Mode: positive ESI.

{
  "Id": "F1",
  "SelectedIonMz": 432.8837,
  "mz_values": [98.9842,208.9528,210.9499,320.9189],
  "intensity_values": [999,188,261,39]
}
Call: Reads as inorganic or metal-containing ion. Retention time: 79.5 min.

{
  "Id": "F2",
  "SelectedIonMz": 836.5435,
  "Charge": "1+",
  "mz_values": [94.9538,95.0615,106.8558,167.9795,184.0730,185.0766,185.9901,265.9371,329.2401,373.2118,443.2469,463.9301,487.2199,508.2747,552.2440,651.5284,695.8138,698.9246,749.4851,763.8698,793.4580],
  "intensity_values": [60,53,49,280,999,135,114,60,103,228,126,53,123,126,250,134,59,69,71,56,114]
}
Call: Ion formula probably C46H79NO10P+. Retention time: 79.6 min.
Assigned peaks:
443.2469: C29H33NO3+•
373.2118: C19H34O5P+
184.0730: C5H15NO4P+

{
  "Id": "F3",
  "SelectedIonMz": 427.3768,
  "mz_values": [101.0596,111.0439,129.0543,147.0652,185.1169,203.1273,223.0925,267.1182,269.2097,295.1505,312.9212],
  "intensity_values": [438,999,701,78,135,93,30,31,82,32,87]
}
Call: Likely formula C26H50O4 ([M+H]+, ion C26H51O4+). Likely class: Fatty Acyls. Retention time: 80.5 min.
Structure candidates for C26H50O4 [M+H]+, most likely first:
bis(8-methylnonyl) hexanedioate, CC(C)CCCCCCCOC(=O)CCCCC(=O)OCCCCCCCC(C)C, p=0.21
didecyl hexanedioate, CCCCCCCCCCOC(=O)CCCCC(=O)OCCCCCCCCCC, p=0.08
bis(5-methyl-2-propan-2-ylhexyl) hexanedioate, CC(C)CCC(COC(=O)CCCCC(=O)OCC(CCC(C)C)C(C)C)C(C)C, p=0.03
something else, p=0.68
Assigned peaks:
269.2097: C16H29O3+ (C10H22O lost)
203.1273: C10H19O4+
185.1169: C10H17O3+
147.0652: C6H11O4+
129.0543: C6H9O3+
111.0439: C6H7O2+
101.0596: C5H9O2+

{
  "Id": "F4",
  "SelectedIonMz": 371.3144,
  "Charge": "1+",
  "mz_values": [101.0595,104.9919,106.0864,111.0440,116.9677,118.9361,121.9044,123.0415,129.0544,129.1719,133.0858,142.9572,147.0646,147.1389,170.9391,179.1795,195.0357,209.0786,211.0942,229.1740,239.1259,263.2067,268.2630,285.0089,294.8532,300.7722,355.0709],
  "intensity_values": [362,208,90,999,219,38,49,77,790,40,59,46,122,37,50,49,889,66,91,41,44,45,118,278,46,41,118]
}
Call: [M+H]+ of C22H42O4; a weak lead is Di(2-ethylhexyl) adipate, CCCCC(CC)COC(=O)CCCCC(=O)OCC(CC)CCCC or something close to it. Likely class: Fatty Acyls. Retention time: 80.8 min.
Structure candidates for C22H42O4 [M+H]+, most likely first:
Di(2-ethylhexyl) adipate, CCCCC(CC)COC(=O)CCCCC(=O)OCC(CC)CCCC, p=0.38
Dioctyl adipate, CCCCCCCCOC(=O)CCCCC(=O)OCCCCCCCC, p=0.05
something else, p=0.57
Assigned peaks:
179.1795: C13H23+ (C9H20O4 lost)
147.0646: C6H11O4+
129.0544: C6H9O3+
111.0440: C6H7O2+
101.0595: C5H9O2+

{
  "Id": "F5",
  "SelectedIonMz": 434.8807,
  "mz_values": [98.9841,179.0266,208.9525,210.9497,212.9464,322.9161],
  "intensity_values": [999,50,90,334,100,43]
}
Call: Reads as inorganic or metal-containing ion. Retention time: 80.8 min.

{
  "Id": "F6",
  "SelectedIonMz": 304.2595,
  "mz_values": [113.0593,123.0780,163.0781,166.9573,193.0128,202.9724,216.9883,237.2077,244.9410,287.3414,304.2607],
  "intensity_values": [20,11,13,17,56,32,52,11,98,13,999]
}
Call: The ion is C18H35NNaO+. This ion alone may not settle the call. Retention time: 79.7 min.

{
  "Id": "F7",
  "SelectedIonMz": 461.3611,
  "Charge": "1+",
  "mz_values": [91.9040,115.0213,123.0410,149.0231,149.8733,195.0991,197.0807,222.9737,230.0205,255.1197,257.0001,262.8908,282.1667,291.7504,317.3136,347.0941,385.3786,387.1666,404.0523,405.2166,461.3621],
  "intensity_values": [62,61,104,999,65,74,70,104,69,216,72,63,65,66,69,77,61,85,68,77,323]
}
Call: Ion formula probably C29H49O4+. Retention time: 80.5 min.
Structure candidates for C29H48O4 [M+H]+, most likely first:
1-O-decyl 2-O-undecyl benzene-1,2-dicarboxylate, CCCCCCCCCCCOC(=O)c1ccccc1C(=O)OCCCCCCCCCC, p=0.13
1-O-decyl 2-O-(9-methyldecyl) benzene-1,2-dicarboxylate, CCCCCCCCCCOC(=O)c1ccccc1C(=O)OCCCCCCCCC(C)C, p=0.05
1-O-hexadecyl 2-O-(3-methylbutyl) benzene-1,2-dicarboxylate, CCCCCCCCCCCCCCCCOC(=O)c1ccccc1C(=O)OCCC(C)C, p=0.03
2-O-(8-methylnonyl) 1-O-undecyl benzene-1,2-dicarboxylate, CCCCCCCCCCCOC(=O)c1ccccc1C(=O)OCCCCCCCC(C)C, p=0.03
something else, p=0.76
Assigned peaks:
461.3621: precursor
197.0807: C10H13O4+
149.0231: C8H5O3+

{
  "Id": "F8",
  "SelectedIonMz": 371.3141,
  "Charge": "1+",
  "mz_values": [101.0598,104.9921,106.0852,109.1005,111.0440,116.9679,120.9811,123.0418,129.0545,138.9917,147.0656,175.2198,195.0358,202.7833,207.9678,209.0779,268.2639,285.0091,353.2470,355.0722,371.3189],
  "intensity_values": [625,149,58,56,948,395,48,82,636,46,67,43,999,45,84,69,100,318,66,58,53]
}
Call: The ion is C22H43O4+. Likely class: Fatty Acyls. Retention time: 79.7 min.
Assigned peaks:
371.3189: precursor
147.0656: C6H11O4+
129.0545: C6H9O3+
111.0440: C6H7O2+
109.1005: C8H13+
101.0598: C5H9O2+

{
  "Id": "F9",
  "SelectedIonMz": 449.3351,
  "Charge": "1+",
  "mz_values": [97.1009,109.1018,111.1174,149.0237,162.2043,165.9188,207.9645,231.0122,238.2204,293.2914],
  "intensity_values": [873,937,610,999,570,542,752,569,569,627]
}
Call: Ion formula probably C26H45N2O4+. Retention time: 80.4 min.

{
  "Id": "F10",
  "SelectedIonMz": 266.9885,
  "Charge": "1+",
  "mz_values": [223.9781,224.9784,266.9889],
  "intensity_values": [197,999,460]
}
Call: Reads as inorganic or metal-containing ion. Retention time: 79.6 min.

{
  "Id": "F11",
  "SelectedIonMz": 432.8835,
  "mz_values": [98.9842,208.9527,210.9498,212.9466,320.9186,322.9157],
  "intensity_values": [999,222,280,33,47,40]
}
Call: Reads as inorganic or metal-containing ion. Retention time: 80.7 min.

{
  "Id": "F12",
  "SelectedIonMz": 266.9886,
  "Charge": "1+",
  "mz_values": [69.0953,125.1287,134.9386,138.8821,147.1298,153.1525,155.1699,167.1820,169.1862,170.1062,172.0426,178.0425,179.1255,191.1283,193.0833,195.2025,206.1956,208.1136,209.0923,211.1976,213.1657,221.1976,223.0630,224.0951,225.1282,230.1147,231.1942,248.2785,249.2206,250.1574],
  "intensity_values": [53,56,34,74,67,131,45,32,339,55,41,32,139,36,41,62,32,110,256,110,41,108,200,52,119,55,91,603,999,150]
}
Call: Reads as inorganic or metal-containing ion. A better scan would help confirm this. Retention time: 80.7 min.

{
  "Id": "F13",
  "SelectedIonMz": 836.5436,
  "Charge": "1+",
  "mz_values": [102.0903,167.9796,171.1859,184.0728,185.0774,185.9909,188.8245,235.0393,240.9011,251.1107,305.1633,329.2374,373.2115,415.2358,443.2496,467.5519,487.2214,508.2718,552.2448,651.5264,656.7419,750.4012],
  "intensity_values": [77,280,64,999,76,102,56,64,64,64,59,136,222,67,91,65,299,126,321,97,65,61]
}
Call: Ion formula probably C46H79NO10P+. Retention time: 81.2 min.

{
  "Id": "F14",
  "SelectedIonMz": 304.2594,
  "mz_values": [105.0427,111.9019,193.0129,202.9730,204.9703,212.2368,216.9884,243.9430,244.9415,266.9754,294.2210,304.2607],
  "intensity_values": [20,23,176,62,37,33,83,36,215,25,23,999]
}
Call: The ion is C18H35NNaO+. This ion alone may not settle the call. Retention time: 80.9 min.

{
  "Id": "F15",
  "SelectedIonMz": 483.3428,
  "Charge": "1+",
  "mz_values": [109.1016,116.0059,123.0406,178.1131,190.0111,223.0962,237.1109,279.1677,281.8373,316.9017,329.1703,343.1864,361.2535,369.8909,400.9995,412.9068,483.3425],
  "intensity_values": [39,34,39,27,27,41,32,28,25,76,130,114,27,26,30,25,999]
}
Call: Ion formula probably C29H48NaO4+. This ion alone may not settle the call. Retention time: 80.7 min.

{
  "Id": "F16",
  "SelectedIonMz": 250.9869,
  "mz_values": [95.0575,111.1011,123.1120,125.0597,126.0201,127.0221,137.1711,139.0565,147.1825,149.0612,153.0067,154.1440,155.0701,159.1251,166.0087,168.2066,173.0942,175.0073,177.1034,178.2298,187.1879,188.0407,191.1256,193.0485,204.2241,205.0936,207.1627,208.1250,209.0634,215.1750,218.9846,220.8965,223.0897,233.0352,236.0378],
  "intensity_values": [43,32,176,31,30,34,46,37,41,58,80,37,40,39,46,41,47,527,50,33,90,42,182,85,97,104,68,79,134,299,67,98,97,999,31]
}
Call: Reads as inorganic or metal-containing ion. A better scan would help confirm this. Retention time: 80.9 min.

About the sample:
Organism or sample type: Mus musculus
Acquired on: LTQ Orbitrap Velos
Study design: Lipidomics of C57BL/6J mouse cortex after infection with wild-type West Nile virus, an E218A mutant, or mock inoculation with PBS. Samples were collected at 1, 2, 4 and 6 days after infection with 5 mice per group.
Material: brain cortex
Treatment: mock (PBS)
Strain: C57BL/6J
Method: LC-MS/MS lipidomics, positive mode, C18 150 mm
Time: 4 days
Extract: MPLEx chloroform/methanol, lipid phase
Title: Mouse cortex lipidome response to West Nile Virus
